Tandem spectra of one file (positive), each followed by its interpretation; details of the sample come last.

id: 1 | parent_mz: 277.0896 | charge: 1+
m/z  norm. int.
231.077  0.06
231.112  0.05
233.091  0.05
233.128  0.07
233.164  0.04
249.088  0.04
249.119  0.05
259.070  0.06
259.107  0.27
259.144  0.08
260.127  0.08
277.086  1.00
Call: Reads as calcium adduct ion (CaC9H21N2O3S+). Observed at 38 s.

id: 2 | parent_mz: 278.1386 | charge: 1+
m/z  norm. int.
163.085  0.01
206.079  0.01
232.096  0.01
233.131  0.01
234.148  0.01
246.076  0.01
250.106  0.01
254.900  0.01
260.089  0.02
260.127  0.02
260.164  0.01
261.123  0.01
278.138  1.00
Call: Ion formula probably C15H20NO4+. This ion alone may not settle the call. Observed at 41 s.

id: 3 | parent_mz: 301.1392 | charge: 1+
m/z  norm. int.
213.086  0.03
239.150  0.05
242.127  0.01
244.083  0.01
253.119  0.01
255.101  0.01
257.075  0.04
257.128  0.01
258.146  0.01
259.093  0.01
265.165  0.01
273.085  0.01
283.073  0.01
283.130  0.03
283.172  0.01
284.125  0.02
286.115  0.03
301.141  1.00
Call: Precursor loses C3H6 to 259.093. Observed at 56 s.

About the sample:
Source given for the study: environmental samples
Acquired on: LTQ Orbitrap Elite
Material: seawater or river water
Extract: PPL solid-phase extraction
Latitude and longitude as deposited: 32.87 N, 117.26 W
Method: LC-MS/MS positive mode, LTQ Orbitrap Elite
Setting: pier ocean water
Dataset: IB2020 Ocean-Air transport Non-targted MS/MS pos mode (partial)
